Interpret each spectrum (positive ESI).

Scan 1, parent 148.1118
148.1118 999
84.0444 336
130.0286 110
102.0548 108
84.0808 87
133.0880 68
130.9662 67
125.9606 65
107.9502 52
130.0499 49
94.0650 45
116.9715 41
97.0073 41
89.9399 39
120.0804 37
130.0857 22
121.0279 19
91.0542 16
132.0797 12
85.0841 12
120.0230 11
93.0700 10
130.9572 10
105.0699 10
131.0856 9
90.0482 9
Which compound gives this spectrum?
Composition C10H14N+; not identified further. Possibly formed in the source. Eluted at 39 s.

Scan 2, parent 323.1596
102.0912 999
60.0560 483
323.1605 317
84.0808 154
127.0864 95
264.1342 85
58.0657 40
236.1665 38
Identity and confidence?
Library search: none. No formula scored well. By mass alone: 127.0864 C6H11N2O+, 102.0912 C5H12NO+, 84.0808 C5H10N+. Eluted at 41 s.

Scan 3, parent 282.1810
282.1815 999 precursor
110.0712 577 C5H8N3+ (loss of C9H16O3)
236.1753 320 C13H22N3O+ (loss of CH2O2)
84.0810 164 C5H10N+ (loss of C9H14N2O3)
169.0589 91
142.8206 79
237.1787 74
79.0526 70
63.9585 63
63.9427 60
64.9578 60
71.9910 57
Identity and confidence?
[M+H]+ of C14H23N3O3; a weak lead is 3-(1H-imidazol-5-yl)-2-(octanoylamino)propanoic acid, CCCCCCCC(=O)NC(Cc1cnc[nH]1)C(=O)O or something close to it. Estimated probability 0.61. Eluted at 42 s.
Ranked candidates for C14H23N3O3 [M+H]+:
- 3-(1H-imidazol-5-yl)-2-(octanoylamino)propanoic acid, CCCCCCCC(=O)NC(Cc1cnc[nH]1)C(=O)O (0.27)
- CC(C)C(C(=O)NC(Cc1cnc[nH]1)C(=O)O)C(C)C (in silico) (0.04)
- something else (0.69)

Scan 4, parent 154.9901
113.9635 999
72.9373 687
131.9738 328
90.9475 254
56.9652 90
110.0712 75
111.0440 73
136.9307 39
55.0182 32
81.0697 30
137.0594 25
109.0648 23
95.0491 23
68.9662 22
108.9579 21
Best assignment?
Reads as inorganic or metal-containing ion. Estimated probability 0.80. Eluted at 43 s.

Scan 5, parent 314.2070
110.0710 999 C5H8N3+
314.2058 751 precursor
156.0767 513 C6H10N3O2+ (loss of C9H18O2)
70.0655 99 C4H8N+
214.1272 70
180.9733 60
112.0871 55 C5H10N3+
What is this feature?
C15H28N3O4+; most likely C15H27N3O4 as [M+H]+. No structure assigned. A better scan would help confirm this. Estimated probability 0.74. Eluted at 43 s.

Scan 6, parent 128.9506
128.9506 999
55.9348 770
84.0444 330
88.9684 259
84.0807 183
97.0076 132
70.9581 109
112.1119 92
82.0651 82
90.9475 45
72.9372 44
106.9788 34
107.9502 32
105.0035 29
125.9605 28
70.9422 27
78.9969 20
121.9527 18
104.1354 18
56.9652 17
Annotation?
Reads as inorganic or metal-containing ion. Estimated probability 0.80. Eluted at 44 s.

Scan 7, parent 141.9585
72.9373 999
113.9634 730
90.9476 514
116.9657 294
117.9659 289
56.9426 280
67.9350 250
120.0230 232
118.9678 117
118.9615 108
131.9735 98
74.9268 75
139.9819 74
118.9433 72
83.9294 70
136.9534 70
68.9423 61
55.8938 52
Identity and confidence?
Reads as inorganic or metal-containing ion. Estimated probability 0.80. Eluted at 45 s.

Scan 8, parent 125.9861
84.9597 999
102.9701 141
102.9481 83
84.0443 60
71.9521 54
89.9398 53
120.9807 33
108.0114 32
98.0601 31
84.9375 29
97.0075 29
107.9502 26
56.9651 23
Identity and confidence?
Reads as inorganic or metal-containing ion. Estimated probability 0.80. Eluted at 51 s.

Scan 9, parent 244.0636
133.0315 999 C5H9O2S+ (loss of C5H5NO2)
87.0262 194 C4H7S+ (loss of C6H7NO4)
244.0621 147 precursor
84.0809 67 C5H10N+ (loss of C5H4O4S)
118.0132 37
65.9285 34
83.0038 34
65.9559 34
Identity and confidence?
Best ion formula, uncertain: C10H14NO4S+. A better scan would help confirm this. Estimated probability 0.85. Eluted at 52 s.

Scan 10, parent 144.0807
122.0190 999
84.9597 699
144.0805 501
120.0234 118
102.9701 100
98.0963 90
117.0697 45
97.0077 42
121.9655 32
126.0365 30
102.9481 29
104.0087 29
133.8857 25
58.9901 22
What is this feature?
Best ion formula, uncertain: C10H10N+. This spectrum alone may not be enough to confirm it. Much of the strong signal is not assigned to this ion. Eluted at 53 s.

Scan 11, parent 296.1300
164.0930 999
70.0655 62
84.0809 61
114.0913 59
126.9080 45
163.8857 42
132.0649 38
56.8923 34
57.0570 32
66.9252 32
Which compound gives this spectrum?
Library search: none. No formula scored well. By mass alone: 164.0930 C7H10N5+, 114.0913 C6H12NO+, 84.0809 C5H10N+, 70.0655 C4H8N+. Eluted at 54 s.

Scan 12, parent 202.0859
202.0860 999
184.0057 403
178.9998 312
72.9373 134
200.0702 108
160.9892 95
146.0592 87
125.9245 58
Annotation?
Best ion formula, uncertain: C12H12NO2+. A better scan would help confirm this. Eluted at 65 s.

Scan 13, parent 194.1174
194.1172 999 precursor
135.0437 573 C8H7O2+ (loss of C3H9N)
58.0655 151 C3H8N+ (loss of C8H8O2)
107.0493 29 C7H7O+ (loss of C4H9NO)
188.9243 28
65.9679 13
Best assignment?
C11H16NO2+; most likely C11H16NO2 as [M]+. No structure assigned. Estimated probability 0.88. Eluted at 67 s.
Ranked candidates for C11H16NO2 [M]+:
- (4-carboxyphenyl)methyl-trimethylazanium, C[N+](C)(C)Cc1ccc(C(=O)O)cc1 (0.50)
- (3-carboxyphenyl)methyl-trimethylazanium, C[N+](C)(C)Cc1cccc(C(=O)O)c1 (0.06)
- something else (0.44)

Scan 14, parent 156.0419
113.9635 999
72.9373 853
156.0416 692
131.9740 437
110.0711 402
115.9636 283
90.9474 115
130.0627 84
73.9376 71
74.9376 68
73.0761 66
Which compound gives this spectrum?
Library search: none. No formula scored well. Eluted at 74 s.

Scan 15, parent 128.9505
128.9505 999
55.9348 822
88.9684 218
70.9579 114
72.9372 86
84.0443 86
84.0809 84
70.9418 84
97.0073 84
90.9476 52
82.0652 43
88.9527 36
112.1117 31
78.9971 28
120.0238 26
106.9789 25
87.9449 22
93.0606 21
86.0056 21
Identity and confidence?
Reads as inorganic or metal-containing ion. Estimated probability 0.80. Eluted at 77 s.

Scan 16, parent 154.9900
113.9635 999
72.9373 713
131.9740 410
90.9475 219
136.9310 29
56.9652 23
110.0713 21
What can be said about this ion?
Reads as inorganic or metal-containing ion. Estimated probability 0.80. Eluted at 81 s.

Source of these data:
Source: Mus musculus
MS platform: Q Exactive
Study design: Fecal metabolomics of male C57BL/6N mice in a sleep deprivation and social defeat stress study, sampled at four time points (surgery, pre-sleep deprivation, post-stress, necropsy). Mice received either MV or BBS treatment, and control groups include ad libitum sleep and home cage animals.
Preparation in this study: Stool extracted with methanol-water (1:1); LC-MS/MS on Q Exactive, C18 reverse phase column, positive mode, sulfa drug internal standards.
Sample metadata: material: stool; strain: C57BL/6N; treatment: MV; extract: methanol-water (1:1); sleep: ad libitum; latitude and longitude as deposited: 42.06 N, 87.67 W; time: pre sleep deprivation; method: C18 reverse phase, positive mode, Q Exactive
Study: ONR Primary - Stool
